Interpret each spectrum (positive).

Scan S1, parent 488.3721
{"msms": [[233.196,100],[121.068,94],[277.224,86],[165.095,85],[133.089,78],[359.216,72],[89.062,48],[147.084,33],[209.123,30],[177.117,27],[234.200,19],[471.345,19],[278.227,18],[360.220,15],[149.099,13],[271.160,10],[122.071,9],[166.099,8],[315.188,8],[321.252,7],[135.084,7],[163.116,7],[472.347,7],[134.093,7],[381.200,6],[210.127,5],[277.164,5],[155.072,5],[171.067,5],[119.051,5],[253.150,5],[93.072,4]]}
Tentative composition C30H50NO4+. This ion alone may not settle the call. Much of the strong signal is not assigned to this ion. Elutes at 403 s.

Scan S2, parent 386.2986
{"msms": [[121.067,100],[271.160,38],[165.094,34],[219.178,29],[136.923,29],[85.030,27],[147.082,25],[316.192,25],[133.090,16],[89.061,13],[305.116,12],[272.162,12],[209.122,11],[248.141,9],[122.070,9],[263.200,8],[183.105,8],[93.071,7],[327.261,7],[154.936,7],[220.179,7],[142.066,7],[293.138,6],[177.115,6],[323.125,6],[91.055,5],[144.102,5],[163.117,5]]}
By mass alone: 142.066 C10H8N+, 93.071 C7H9+, 91.055 C7H7+, 85.030 C4H5O2+. Elutes at 382 s.

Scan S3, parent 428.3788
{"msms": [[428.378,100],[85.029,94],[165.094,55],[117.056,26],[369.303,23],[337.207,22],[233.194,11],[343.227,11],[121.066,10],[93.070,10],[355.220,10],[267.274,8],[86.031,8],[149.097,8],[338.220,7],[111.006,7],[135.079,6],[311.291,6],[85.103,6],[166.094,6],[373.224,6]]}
Mass differences fit C3H9N to 369.303. By mass alone: 93.070 C7H9+, 85.029 C4H5O2+. Elutes at 433 s.

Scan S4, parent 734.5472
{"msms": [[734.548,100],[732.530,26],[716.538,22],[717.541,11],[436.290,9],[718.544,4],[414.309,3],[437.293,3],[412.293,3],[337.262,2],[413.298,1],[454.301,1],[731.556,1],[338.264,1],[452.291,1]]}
Candidate ion formulas, none certain: C45H72N3O5+ (score 0.54, explains 86%). Top candidate: [M+H]+ of C45H71N3O5. Assuming C45H72N3O5+: main product ions: 716.538 C45H70N3O4+, 452.291 C27H38N3O3+, 414.309 C25H40N3O2+, 412.293 C25H38N3O2+, 338.264 C15H36N3O5+, 337.262 C23H33N2+. Mass differences fit H2O to 716.538. Elutes at 577 s.

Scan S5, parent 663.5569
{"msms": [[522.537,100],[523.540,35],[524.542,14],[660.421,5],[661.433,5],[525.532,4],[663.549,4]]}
Reads as inorganic or metal-containing ion. Elutes at 519 s.

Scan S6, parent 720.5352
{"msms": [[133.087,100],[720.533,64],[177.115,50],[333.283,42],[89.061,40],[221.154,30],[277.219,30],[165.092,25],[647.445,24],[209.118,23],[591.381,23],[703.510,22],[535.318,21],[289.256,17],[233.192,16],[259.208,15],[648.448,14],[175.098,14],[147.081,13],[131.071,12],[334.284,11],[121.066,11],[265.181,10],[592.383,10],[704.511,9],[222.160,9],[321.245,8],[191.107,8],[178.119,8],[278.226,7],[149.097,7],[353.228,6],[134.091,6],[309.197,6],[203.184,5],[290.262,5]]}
Mass differences fit NH3 to 703.510. By mass alone: 89.061 C4H9O2+. Elutes at 464 s.

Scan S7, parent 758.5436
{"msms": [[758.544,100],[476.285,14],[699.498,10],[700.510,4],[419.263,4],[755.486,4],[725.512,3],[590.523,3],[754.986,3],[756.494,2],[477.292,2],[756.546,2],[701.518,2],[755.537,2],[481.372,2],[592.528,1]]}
Candidate ion formulas, none certain: C41H76NO11+ (score 0.11, explains 71%). Elutes at 618 s.

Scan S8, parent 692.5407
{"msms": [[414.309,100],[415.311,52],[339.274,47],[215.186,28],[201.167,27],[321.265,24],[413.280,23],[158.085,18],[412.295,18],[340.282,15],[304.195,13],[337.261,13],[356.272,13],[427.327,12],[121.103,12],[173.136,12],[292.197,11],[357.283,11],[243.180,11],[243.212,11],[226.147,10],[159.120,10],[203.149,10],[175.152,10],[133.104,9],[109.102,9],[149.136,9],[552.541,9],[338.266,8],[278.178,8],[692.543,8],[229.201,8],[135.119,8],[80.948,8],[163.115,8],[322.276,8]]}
By mass alone: 109.102 C8H13+. Elutes at 557 s.

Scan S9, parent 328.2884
{"msms": [[90.056,100,"C3H8NO2+"],[95.086,18,"C7H11+"],[81.070,10,"C6H9+"],[109.103,8],[67.056,6],[71.087,5,"C5H11+"]]}
The ion is C19H38NO3+. This scan alone may not settle the call. Elutes at 460 s.
Possible structures for C19H37NO3 [M+H]+ (probability): 2-[hexadecanoyl(methyl)amino]acetic acid, CCCCCCCCCCCCCCCC(=O)N(C)CC(=O)O (0.08) | Ala-C16:0, CCCCCCCCCCCCCCCC(=O)NC(C)C(=O)O (0.06) | not listed (0.86)

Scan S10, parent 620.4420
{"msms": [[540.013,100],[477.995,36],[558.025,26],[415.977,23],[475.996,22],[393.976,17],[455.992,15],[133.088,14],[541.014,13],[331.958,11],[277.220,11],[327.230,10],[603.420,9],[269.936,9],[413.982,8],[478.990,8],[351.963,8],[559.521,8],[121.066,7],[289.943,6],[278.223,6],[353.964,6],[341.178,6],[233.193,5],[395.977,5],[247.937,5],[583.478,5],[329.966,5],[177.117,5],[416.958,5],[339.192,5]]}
The ion is C32H62NO10+. This scan alone may not settle the call. Much of the strong signal is not assigned to this ion. Elutes at 687 s.

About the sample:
Source: Homo sapiens
Acquired on: maXis
Preparation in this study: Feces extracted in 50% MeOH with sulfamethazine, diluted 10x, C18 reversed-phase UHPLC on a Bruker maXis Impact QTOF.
Extract: 50% methanol
Material: feces
Method: C18 RP-UHPLC, Bruker maXis Impact
Clinical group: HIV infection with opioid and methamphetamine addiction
Treatment: with buffer
Dataset: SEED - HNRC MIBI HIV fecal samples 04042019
